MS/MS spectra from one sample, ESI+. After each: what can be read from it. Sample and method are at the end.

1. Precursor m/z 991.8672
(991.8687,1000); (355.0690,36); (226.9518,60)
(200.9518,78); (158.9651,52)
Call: Reads as siloxane background ion. A better scan would help confirm this. Estimated probability 0.93. Elutes at 855 s.

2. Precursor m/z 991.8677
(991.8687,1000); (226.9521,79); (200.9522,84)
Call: Reads as siloxane background ion. A better scan would help confirm this. Estimated probability 0.93. Elutes at 876 s.

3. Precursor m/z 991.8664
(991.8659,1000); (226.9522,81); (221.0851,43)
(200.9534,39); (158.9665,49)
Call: Reads as siloxane background ion. A better scan would help confirm this. Estimated probability 0.93. Elutes at 860 s.

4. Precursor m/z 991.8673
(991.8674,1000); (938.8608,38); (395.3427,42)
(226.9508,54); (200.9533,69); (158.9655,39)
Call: Reads as siloxane background ion. A better scan would help confirm this. Estimated probability 0.93. Elutes at 871 s.

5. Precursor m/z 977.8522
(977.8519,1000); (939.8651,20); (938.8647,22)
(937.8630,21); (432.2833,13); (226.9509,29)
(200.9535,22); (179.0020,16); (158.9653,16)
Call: Reads as siloxane background ion. A better scan would help confirm this. Estimated probability 0.93. Elutes at 858 s.

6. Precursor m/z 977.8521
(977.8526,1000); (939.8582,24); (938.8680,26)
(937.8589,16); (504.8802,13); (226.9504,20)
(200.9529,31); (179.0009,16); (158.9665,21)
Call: Reads as siloxane background ion. A better scan would help confirm this. Estimated probability 0.93. Elutes at 853 s.

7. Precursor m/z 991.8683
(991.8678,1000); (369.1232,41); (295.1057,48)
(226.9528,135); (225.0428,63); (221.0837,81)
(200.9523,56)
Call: Reads as siloxane background ion. A better scan would help confirm this. Estimated probability 0.93. Elutes at 836 s.

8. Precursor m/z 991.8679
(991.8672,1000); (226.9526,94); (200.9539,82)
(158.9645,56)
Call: Reads as siloxane background ion. A better scan would help confirm this. Estimated probability 0.93. Elutes at 890 s.

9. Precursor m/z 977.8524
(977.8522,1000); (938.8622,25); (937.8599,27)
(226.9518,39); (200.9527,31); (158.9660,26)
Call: Reads as siloxane background ion. A better scan would help confirm this. Estimated probability 0.93. Elutes at 840 s.

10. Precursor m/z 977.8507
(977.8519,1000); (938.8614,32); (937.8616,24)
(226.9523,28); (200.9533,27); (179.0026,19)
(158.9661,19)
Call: Reads as siloxane background ion. A better scan would help confirm this. Estimated probability 0.93. Elutes at 848 s.

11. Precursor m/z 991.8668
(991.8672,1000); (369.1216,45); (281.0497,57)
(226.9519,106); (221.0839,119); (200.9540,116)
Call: Reads as siloxane background ion. Estimated probability 0.95. Elutes at 841 s.

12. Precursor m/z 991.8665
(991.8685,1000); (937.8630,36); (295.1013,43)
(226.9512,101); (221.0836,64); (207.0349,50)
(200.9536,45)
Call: Reads as siloxane background ion. A better scan would help confirm this. Estimated probability 0.93. Elutes at 830 s.

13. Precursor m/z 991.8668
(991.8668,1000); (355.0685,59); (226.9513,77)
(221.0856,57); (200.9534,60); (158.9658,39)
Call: Reads as siloxane background ion. A better scan would help confirm this. Estimated probability 0.93. Elutes at 849 s.

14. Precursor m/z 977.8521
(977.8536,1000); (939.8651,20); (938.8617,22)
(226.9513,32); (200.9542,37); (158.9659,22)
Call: Reads as siloxane background ion. A better scan would help confirm this. Estimated probability 0.93. Elutes at 835 s.

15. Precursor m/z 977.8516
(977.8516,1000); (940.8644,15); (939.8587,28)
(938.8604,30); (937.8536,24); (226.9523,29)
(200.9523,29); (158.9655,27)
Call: Reads as siloxane background ion. A better scan would help confirm this. Estimated probability 0.93. Elutes at 844 s.

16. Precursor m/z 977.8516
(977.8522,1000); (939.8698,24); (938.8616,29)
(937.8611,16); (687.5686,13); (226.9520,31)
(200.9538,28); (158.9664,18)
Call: Reads as siloxane background ion. A better scan would help confirm this. Estimated probability 0.93. Elutes at 829 s.

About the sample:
Source: Streptomyces
Mass spectrometer: Bruker maXis ESI Quadrupole TOF
Extract: methanol, solid phase extraction
Material: agar culture extract
Medium: YPM agar
Repository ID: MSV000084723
